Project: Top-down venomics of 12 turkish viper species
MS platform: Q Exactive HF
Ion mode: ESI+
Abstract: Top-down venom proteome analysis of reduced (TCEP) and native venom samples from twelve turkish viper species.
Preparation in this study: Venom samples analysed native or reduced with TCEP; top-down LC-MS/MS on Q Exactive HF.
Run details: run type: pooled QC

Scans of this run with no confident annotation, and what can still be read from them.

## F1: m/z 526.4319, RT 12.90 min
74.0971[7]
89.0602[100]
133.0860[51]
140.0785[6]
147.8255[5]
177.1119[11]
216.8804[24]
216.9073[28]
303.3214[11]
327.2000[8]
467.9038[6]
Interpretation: Tentative composition C27H60NO8+. The call may need more than this one scan. (p = 0.77).
Possible structures for C27H56O8 [M+NH4]+ (probability): CCCCCCCCCCCCCOCCOCCOCCOCCOCCOCCOCCO 13%; CC(C)CCCCCCCCCCOCCOCCOCCOCCOCCOCCOCCO 10%; not listed 77%

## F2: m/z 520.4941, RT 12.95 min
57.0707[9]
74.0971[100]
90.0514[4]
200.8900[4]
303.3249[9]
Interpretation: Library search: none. No formula scored well. By mass alone: 74.0971 C4H12N+, 57.0707 C4H9+.

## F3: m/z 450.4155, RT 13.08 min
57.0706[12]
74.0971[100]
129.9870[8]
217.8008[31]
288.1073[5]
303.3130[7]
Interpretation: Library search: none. No formula scored well. By mass alone: 74.0971 C4H12N+, 57.0706 C4H9+.

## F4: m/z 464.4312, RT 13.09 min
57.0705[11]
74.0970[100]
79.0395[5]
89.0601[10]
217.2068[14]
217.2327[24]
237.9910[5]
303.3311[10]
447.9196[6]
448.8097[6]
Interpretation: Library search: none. No formula scored well. By mass alone: 89.0601 C4H9O2+, 74.0970 C4H12N+, 57.0705 C4H9+.

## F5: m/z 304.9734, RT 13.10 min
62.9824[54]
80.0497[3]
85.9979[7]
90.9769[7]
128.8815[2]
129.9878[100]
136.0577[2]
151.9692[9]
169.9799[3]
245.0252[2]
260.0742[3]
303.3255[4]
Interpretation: Reads as inorganic or metal-containing ion. (p = 0.80)

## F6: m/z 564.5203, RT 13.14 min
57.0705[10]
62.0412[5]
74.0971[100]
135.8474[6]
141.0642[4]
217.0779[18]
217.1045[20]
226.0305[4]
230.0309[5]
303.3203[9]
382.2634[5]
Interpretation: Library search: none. Tentative formulas, best first: C36H67N3Na+ (score 0.13, explains 34%). By mass alone: 74.0971 C4H12N+, 57.0705 C4H9+.

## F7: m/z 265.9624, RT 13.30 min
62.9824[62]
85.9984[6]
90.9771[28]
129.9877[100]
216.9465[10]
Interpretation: Reads as inorganic or metal-containing ion. (p = 0.80)

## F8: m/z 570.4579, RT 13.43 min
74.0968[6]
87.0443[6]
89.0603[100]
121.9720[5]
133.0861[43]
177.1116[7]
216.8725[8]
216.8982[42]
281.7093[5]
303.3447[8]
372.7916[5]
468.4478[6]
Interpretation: Likely formula C29H60O9 ([M+NH4]+, ion C29H64NO9+). Class: Organooxygen compounds. (p = 0.89).
Possible structures for C29H60O9 [M+NH4]+ (probability): CCCCCCCCCCCC(C)OCCOCCOCCOCCOCCOCCOCCOCCO 26%; CCCCCCCCCCCCCOCCOCCOCCOCCOCCOCCOCCOCCO 14%; CCCCCCCCCCC(CC)OCCOCCOCCOCCOCCOCCOCCOCCO (in silico) 4%; CCCCCCC(CCCCCC)OCCOCCOCCOCCOCCOCCOCCOCCO (in silico) 3%; not listed 53%
Assigned peaks: 87.0443: C4H7O2+; 89.0603: C4H9O2+; 133.0861: C6H13O3+; 177.1116: C8H17O4+

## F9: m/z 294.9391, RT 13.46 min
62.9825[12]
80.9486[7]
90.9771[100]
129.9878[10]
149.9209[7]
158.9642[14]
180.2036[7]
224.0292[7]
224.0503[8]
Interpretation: Reads as inorganic or metal-containing ion. (p = 0.80)

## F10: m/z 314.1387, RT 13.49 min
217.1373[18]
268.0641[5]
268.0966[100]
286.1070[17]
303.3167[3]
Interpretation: Likely Coumarin 314, CCOC(=O)c1cc2cc3c4c(c2oc1=O)CCCN4CCC3 (C18H19NO4, [M+H]+). (p = 0.82).
Possible structures for C18H19NO4 [M+H]+ (probability): Coumarin 314, CCOC(=O)c1cc2cc3c4c(c2oc1=O)CCCN4CCC3 82%; not listed 18%
Assigned peaks: 268.0966: C16H14NO3+; 286.1070: C16H16NO4+

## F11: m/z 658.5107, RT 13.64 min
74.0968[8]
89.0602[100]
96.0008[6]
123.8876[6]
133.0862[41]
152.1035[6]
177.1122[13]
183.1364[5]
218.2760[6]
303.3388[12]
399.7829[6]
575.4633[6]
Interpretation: Likely formula C33H68O11 ([M+NH4]+, ion C33H72NO11+). Class: Organooxygen compounds. (p = 0.75).
Possible structures for C33H68O11 [M+NH4]+ (probability): C13-Alcohol-10-ethoxylate, CCCCCCCCCCCCCOCCOCCOCCOCCOCCOCCOCCOCCOCCOCCO 11%; CCCCCCCCCCCC(C)OCCOCCOCCOCCOCCOCCOCCOCCOCCOCCO 11%; CC(C)CCCCCCCCCCOCCOCCOCCOCCOCCOCCOCCOCCOCCOCCO 5%; not listed 73%
Assigned peaks: 89.0602: C4H9O2+; 133.0862: C6H13O3+; 177.1122: C8H17O4+

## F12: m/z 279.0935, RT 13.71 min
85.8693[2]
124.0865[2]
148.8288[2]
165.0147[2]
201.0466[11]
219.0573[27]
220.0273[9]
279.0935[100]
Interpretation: Tentative composition C18H16OP+.

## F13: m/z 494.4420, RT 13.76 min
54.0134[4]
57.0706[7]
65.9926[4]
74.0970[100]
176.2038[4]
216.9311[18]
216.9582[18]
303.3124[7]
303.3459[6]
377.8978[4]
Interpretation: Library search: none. No formula scored well. By mass alone: 74.0970 C4H12N+, 57.0706 C4H9+.

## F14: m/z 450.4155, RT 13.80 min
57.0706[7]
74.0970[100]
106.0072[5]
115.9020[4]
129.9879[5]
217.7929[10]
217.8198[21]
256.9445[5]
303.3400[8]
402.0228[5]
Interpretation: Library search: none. No formula scored well. By mass alone: 74.0970 C4H12N+, 57.0706 C4H9+.

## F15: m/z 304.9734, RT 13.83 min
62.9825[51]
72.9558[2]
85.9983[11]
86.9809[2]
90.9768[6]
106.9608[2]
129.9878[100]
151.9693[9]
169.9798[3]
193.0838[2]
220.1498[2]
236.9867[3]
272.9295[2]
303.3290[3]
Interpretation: Reads as inorganic or metal-containing ion. (p = 0.80)

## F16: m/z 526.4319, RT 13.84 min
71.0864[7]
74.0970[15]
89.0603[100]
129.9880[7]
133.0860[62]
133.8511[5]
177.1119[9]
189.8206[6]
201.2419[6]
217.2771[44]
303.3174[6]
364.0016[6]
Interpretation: Tentative composition C27H60NO8+. (p = 0.62).
Possible structures for C27H56O8 [M+NH4]+ (probability): CCCCCCCCCCCCCOCCOCCOCCOCCOCCOCCOCCO 12%; CC(C)CCCCCCCCCCOCCOCCOCCOCCOCCOCCOCCO 3%; CCCCCCCCCCCC(C)OCCOCCOCCOCCOCCOCCOCCO (in silico) 3%; not listed 82%
Assigned peaks: 71.0864: C5H11+

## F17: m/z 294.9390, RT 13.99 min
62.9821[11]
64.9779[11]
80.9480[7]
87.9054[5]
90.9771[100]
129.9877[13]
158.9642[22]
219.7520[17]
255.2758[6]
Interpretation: Reads as inorganic or metal-containing ion. (p = 0.80)

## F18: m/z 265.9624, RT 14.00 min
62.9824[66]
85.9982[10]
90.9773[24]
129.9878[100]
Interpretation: Reads as inorganic or metal-containing ion. (p = 0.80)

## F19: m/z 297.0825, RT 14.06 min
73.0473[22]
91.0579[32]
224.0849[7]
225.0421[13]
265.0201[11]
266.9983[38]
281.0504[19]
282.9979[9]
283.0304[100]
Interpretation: Likely iron adduct ion: FeC10H25O4S+. (p = 0.68)

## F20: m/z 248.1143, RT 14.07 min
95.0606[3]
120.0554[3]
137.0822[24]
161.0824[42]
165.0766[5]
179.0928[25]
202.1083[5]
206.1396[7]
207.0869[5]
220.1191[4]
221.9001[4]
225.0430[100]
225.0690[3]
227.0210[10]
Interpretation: Tentative composition C11H14N5O2+. Some main peaks are unassigned, so the spectrum may be mixed.

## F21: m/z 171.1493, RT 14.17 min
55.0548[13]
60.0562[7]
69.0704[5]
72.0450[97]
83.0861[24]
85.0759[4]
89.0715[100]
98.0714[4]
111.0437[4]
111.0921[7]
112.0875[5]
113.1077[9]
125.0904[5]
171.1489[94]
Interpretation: Likely formula C9H18N2O ([M+H]+, ion C9H19N2O+). (p = 0.89).
Possible structures for C9H18N2O [M+H]+ (probability): 3-Cyclohexyl-1,1-dimethylurea, CN(C)C(=O)NC1CCCCC1 17%; not listed 83%
Assigned peaks: 55.0548: C4H7+; 69.0704: C5H9+; 72.0450: C3H6NO+; 83.0861: C6H11+; 89.0715: C3H9N2O+; 111.0921: C6H11N2+; 113.1077: C6H13N2+; 171.1489: precursor

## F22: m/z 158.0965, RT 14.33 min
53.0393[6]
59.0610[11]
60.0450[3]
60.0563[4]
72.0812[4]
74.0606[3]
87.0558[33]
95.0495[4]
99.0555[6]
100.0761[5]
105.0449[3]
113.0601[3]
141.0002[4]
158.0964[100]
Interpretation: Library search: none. No formula scored well. By mass alone: 53.0393 C4H5+.

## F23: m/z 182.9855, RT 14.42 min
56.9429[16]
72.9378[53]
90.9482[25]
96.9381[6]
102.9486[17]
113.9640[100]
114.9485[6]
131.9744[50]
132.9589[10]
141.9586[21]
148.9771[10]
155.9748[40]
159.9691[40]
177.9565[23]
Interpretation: Reads as inorganic or metal-containing ion. (p = 0.80)

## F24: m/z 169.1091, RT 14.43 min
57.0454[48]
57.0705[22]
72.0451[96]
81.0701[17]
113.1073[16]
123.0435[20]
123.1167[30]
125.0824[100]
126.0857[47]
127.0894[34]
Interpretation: Tentative composition C7H13N4O+. Another ion of the same compound would help confirm this. (p = 0.58).
Assigned peaks: 57.0454: C2H5N2+; 57.0705: C4H9+; 72.0451: C3H6NO+; 113.1073: C6H13N2+; 123.0435: C5H5N3O+•; 125.0824: C5H9N4+

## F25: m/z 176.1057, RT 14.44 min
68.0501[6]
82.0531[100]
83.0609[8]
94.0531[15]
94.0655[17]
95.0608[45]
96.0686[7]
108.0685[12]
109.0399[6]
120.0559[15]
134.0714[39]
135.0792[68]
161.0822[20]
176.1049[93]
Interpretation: Tentative composition C9H15NNaO+. Another ion of the same compound would help confirm this.

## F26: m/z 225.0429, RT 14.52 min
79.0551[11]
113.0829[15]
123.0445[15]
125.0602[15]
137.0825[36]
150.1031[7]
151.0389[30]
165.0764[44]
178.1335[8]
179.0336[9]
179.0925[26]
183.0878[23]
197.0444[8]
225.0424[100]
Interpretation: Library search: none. No formula scored well. By mass alone: 137.0825 C6H9N4+, 123.0445 C7H7O2+, 79.0551 C6H7+.

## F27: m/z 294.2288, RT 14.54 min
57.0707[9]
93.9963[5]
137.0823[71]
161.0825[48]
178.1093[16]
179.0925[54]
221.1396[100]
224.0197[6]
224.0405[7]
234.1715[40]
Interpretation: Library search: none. No formula scored well. By mass alone: 57.0707 C4H9+.

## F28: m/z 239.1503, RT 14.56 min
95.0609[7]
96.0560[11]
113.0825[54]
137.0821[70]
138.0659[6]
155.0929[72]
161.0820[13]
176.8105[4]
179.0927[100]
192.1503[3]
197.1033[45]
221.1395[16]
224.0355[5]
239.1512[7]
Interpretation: Likely formula C11H18N4O2 ([M+H]+, ion C11H19N4O2+). Class: Organonitrogen compounds. (p = 0.89).
Assigned peaks: 95.0609: C5H7N2+; 96.0560: C4H6N3+; 113.0825: C4H9N4+; 137.0821: C6H9N4+; 138.0659: C6H8N3O+; 155.0929: C6H11N4O+; 161.0820: C8H9N4+; 179.0927: C8H11N4O+; 197.1033: C8H13N4O2+; 239.1512: precursor

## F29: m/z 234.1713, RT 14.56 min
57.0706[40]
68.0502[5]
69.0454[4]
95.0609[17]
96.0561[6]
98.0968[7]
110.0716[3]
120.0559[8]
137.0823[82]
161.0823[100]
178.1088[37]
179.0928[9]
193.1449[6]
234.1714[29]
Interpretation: Likely formula C12H19N5 ([M+H]+, ion C12H20N5+). (p = 0.74).
Assigned peaks: 57.0706: C4H9+; 68.0502: C4H6N+; 69.0454: C3H5N2+; 95.0609: C5H7N2+; 96.0561: C4H6N3+; 98.0968: C6H12N+; 120.0559: C6H6N3+; 137.0823: C6H9N4+; 161.0823: C8H9N4+; 178.1088: C8H12N5+; 193.1449: C10H17N4+; 234.1714: precursor
